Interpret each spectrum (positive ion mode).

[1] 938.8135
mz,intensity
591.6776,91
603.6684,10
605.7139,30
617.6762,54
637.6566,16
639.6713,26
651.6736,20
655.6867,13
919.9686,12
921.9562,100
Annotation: Tentative composition C60H108NO6+. Retention 4258 s.

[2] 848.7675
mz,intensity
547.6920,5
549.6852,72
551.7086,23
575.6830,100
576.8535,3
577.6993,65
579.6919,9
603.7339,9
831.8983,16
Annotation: Tentative composition C53H102NO6+. Retention 4260 s.

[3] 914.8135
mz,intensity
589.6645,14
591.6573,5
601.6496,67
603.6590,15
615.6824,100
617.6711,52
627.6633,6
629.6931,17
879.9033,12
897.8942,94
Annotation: Ion formula C58H108NO6+; adduct and structure open. Class: Glycerolipids. This scan alone may not settle the call. Retention 4261 s.
Peak formulas, by exact mass: m/z 629.6931 C45H89+; m/z 615.6824 C44H87+; m/z 589.6645 C42H85+

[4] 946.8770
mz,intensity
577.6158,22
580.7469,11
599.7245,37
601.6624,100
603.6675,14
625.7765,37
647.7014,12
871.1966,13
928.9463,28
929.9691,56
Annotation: Tentative composition C60H116NO6+. Retention 4271 s.

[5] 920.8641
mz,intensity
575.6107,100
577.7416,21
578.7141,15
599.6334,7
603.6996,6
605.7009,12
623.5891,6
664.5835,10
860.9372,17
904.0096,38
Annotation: Tentative composition C58H114NO6+. Retention 4272 s.
Peak formulas, by exact mass: m/z 664.5835 C41H78NO5+; m/z 575.6107 C40H79O+

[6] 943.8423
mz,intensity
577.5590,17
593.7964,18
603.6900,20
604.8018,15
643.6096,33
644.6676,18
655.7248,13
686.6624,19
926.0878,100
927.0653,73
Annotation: Tentative composition C59H111N2O6+. This ion alone may not settle the call. Retention 4276 s.

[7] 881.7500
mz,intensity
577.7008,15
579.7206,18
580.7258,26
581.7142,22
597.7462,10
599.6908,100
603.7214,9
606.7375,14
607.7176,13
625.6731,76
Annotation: Ion formula C55H102NaO6+; adduct and structure open. This scan alone may not settle the call. Retention 4277 s.

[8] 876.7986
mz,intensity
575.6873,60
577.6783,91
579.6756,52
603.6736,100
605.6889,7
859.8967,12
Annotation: Tentative composition C55H106NO6+. This scan alone may not settle the call. Retention 4286 s.

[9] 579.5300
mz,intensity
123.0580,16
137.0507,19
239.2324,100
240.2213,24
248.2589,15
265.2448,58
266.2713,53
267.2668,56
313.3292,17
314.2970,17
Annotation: Tentative composition C37H71O4+. This scan alone may not settle the call. Retention 4286 s.

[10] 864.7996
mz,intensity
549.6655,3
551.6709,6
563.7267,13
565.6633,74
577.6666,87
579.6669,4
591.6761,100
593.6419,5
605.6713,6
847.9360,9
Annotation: Tentative composition C54H106NO6+. Retention 4287 s.
Peak formulas, by exact mass: m/z 591.6761 C42H87+; m/z 577.6666 C41H85+

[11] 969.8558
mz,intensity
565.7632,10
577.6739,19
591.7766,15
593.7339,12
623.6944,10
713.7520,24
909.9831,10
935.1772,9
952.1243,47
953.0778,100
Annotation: Tentative composition C61H113N2O6+. This ion alone may not settle the call. Some main peaks are unassigned, so the spectrum may be mixed. Retention 4291 s.

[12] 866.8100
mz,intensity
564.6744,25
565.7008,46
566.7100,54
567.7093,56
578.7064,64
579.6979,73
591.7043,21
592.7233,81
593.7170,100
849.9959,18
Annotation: Tentative composition C54H106NO6+. The selected precursor is its M+2 isotope peak. Retention 4291 s.

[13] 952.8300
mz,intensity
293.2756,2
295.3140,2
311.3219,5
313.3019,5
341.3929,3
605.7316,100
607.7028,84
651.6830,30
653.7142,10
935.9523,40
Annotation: Tentative composition C61H110NO6+. Some main peaks are unassigned, so the spectrum may be mixed. Retention 4295 s.

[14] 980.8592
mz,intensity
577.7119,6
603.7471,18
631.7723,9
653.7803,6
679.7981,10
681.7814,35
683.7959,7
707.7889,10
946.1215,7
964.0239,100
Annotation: Tentative composition C63H114NO6+. Some main peaks are unassigned, so the spectrum may be mixed. Retention 4301 s.

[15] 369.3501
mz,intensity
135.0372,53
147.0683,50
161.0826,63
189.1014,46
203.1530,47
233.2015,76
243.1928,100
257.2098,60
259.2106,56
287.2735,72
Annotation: Ion formula C27H45+; adduct and structure open. This scan alone may not settle the call. Some main peaks are unassigned, so the spectrum may be mixed. Retention 4304 s.

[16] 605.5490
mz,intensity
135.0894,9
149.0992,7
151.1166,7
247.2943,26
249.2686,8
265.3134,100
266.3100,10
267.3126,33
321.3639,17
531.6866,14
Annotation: Ion formula C39H73O4+; adduct and structure open. This scan alone may not settle the call. Some main peaks are unassigned, so the spectrum may be mixed. Retention 4308 s.

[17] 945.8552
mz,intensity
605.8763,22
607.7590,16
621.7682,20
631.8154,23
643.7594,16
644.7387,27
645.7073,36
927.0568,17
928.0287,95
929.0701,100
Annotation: Tentative composition C59H113N2O6+. This ion alone may not settle the call. Retention 4311 s.

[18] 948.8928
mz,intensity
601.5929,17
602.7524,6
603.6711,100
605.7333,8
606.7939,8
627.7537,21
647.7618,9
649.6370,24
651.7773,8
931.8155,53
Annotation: Tentative composition C60H118NO6+. Retention 4312 s.

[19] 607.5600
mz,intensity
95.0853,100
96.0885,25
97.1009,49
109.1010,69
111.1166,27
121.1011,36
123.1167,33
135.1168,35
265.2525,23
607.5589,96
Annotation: Low-mass fragments fit 135.1168 C10H15+, 123.1167 C9H15+, 121.1011 C9H13+, 111.1166 C8H15+, 109.1010 C8H13+, 97.1009 C7H13+, 95.0853 C7H11+. Retention 4312 s.

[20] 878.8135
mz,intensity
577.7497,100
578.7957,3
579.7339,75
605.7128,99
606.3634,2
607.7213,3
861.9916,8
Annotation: Tentative composition C55H108NO6+. Retention 4324 s.

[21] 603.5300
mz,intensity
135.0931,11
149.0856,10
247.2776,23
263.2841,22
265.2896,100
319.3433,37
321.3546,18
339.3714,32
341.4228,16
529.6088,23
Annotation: Ion formula C39H71O4+; adduct and structure open. This scan alone may not settle the call. Retention 4325 s.

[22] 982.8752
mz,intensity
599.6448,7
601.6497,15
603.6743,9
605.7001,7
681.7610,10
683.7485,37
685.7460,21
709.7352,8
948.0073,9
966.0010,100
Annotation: Tentative composition C63H116NO6+. Some main peaks are unassigned, so the spectrum may be mixed. Retention 4331 s.

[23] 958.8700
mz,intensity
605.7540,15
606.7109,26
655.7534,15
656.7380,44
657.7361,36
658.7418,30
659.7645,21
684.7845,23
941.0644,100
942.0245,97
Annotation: Tentative composition C61H114NO6+. The selected precursor is its M+2 isotope peak. Retention 4332 s.

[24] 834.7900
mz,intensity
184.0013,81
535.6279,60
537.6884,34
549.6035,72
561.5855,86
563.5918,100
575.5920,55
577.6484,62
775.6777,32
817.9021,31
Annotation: Tentative composition C53H104NO5+. Retention 4337 s.

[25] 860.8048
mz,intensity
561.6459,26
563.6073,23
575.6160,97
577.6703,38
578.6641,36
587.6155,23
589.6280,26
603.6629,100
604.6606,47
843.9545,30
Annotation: Tentative composition C55H106NO5+. This scan alone may not settle the call. Retention 4338 s.

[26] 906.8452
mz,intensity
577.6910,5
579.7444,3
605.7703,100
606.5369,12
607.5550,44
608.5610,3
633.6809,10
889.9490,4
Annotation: Tentative composition C57H112NO6+. Retention 4348 s.

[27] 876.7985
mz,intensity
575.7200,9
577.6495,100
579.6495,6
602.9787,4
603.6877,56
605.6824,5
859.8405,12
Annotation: Tentative composition C55H106NO6+. Retention 4349 s.

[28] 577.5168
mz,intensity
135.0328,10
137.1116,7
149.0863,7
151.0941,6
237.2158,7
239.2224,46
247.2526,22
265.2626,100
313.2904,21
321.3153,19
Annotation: Ion formula C37H69O4+; adduct and structure open. This scan alone may not settle the call. Some main peaks are unassigned, so the spectrum may be mixed. Retention 4350 s.

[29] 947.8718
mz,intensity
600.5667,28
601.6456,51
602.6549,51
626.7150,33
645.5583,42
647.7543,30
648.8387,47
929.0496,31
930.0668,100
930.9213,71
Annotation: Tentative composition C59H115N2O6+. This ion alone may not settle the call. Retention 4353 s.

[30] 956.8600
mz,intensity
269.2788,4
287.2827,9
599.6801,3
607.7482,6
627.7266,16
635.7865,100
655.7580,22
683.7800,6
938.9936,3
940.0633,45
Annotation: Tentative composition C61H114NO6+. Retention 4356 s.

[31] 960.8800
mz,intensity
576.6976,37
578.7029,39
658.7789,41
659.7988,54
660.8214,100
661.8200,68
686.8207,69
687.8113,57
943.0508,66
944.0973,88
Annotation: Tentative composition C61H116NO6+. The selected precursor is its M+2 isotope peak. Retention 4359 s.

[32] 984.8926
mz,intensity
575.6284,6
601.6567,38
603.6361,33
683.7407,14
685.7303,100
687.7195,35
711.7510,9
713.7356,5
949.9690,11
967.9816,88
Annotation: Tentative composition C63H118NO6+. Retention 4360 s.

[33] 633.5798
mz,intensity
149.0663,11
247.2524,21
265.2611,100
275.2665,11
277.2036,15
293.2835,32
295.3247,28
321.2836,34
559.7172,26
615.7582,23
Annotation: Tentative composition C41H77O4+. Retention 4362 s.

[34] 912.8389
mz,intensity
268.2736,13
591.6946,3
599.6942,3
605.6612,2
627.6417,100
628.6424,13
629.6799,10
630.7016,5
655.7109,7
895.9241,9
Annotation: C59H110NO5+; most likely C59H106O5 as [M+NH4]+. No structure assigned. This scan alone may not settle the call. Retention 4368 s.
Peak formulas, by exact mass: m/z 655.7109 C47H91+; m/z 627.6417 C44H83O+

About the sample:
Organism: Papio anubis
Acquired on: LTQ Orbitrap Velos (Thermo Scientific)
Preparation in this study: Lipid extraction from fetal left ventricle tissue; nanoACQUITY UPLC HSS T3 reverse-phase column, positive ESI, LTQ Orbitrap Velos, m/z 200-2000.
Material: fetal cardiac tissue
Study: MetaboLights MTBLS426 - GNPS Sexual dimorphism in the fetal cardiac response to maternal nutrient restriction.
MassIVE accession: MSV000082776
